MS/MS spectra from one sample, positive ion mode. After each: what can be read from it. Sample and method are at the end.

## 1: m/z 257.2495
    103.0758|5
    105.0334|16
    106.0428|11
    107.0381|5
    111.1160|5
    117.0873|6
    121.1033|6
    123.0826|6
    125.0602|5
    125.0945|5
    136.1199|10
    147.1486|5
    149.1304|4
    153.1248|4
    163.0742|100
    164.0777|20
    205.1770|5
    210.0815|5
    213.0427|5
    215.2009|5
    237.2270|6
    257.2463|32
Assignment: Best ion formula, uncertain: C16H33O2+. This scan alone may not settle the call. Some main peaks are unassigned, so the spectrum may be mixed. Eluted at 242 s.

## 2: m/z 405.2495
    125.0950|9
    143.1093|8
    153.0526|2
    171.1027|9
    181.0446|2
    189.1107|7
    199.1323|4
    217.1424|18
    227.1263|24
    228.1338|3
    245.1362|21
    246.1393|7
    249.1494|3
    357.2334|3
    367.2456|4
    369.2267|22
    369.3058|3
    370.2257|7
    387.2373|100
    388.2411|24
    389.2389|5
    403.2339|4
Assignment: Best ion formula, uncertain: C20H37O8+. Eluted at 248 s.
Assigned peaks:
  125.0950 = C8H13O+
  189.1107 = C9H17O4+
  217.1424 = C11H21O4+ (C9H16O4 lost)
  227.1263 = C12H19O4+ (C8H18O4 lost)
  245.1362 = C12H21O5+ (C8H16O3 lost)
  369.2267 = C20H33O6+ (2 H2O lost)
  387.2373 = C20H35O7+ (H2O lost)

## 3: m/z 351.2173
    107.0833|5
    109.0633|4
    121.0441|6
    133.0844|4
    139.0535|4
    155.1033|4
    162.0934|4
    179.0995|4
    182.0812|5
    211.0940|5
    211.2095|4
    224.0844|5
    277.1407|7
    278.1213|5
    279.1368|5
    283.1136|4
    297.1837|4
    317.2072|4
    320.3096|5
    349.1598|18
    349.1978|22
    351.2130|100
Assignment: Best ion formula, uncertain: C18H32NaO5+. This ion alone may not settle the call. Eluted at 223 s.

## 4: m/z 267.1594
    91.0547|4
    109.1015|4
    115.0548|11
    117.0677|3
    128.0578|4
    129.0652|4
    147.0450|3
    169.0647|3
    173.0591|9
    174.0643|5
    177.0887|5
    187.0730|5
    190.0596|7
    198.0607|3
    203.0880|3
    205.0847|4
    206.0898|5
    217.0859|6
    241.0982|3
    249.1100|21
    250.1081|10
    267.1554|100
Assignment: Best ion formula, uncertain: C15H23O4+. This scan alone may not settle the call. Eluted at 172 s.

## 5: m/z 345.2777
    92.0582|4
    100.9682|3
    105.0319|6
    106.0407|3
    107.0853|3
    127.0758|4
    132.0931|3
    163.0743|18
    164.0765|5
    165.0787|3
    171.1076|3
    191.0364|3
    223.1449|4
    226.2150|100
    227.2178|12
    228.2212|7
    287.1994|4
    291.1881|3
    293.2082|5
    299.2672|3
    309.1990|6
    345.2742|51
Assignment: Tentatively CCCCCCCCCCCC(=O)NCCN(CCO)CC(=O)O or a related isomer (C18H36N2O4, [M+H]+). This scan alone may not settle the call. Eluted at 269 s.
Chance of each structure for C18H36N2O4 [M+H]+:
  CCCCCCCCCCCC(=O)NCCN(CCO)CC(=O)O 62%
  none of these 38%
Assigned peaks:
  105.0319 = C7H5O+
  163.0743 = C10H11O2+ (C8H26N2O2 lost)
  226.2150 = C14H28NO+ (C4H9NO3 lost)
  345.2742 = C18H37N2O4+ (precursor)

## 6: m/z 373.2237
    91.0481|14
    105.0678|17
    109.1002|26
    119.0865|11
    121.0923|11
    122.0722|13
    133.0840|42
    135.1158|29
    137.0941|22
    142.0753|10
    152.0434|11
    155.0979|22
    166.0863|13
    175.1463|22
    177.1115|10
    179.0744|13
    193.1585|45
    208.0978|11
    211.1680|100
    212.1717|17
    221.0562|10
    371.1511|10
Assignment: Ion C19H33O7+, likely [M+H]+ of C19H32O7; structure open. Eluted at 185 s.
Assigned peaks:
  105.0678 = C8H9+
  109.1002 = C8H13+
  119.0865 = C9H11+
  133.0840 = C6H13O3+
  135.1158 = C10H15+
  137.0941 = C9H13O+
  175.1463 = C13H19+ (C6H14O7 lost)
  177.1115 = C8H17O4+ (C11H16O3 lost)
  193.1585 = C13H21O+ (C6H12O6 lost)
  211.1680 = C13H23O2+ (C6H10O5 lost)

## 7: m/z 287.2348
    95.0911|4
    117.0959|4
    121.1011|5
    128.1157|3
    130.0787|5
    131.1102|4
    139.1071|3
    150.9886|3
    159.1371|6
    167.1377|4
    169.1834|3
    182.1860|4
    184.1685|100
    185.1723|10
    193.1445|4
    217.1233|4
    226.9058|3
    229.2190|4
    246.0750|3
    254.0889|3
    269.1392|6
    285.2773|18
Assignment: Best ion formula, uncertain: C15H31N2O3+. Class: Carboxylic acids and derivatives. This scan alone may not settle the call. Eluted at 190 s.
Chance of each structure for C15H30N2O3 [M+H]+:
  carboxymethyl-dimethyl-[3-(octanoylamino)propyl]azanium, CCCCCCCC(=O)NCCC[N+](C)(C)CC(=O)[O-] 29%
  none of these 71%
Assigned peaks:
  121.1011 = C9H13+ (C6H18N2O3 lost)
  159.1371 = C9H19O2+ (C6H12N2O lost)
  184.1685 = C11H22NO+ (C4H9NO2 lost)

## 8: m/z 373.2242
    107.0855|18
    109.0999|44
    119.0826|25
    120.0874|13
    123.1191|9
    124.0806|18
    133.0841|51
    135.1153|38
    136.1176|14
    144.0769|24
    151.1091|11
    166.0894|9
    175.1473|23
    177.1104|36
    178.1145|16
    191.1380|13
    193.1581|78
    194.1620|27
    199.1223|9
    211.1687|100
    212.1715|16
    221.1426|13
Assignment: Ion C19H33O7+, likely [M+H]+ of C19H32O7; structure open. Class: Fatty Acyls. Eluted at 185 s.
Assigned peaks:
  107.0855 = C8H11+
  109.0999 = C8H13+
  133.0841 = C6H13O3+
  135.1153 = C10H15+
  151.1091 = C10H15O+
  175.1473 = C13H19+ (C6H14O7 lost)
  177.1104 = C8H17O4+ (C11H16O3 lost)
  193.1581 = C13H21O+ (C6H12O6 lost)
  211.1687 = C13H23O2+ (C6H10O5 lost)

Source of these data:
Organism: Homo sapiens
Instrument: maXis
Preparation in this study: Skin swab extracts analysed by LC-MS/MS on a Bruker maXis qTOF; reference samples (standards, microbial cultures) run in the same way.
Material: skin swab
Project: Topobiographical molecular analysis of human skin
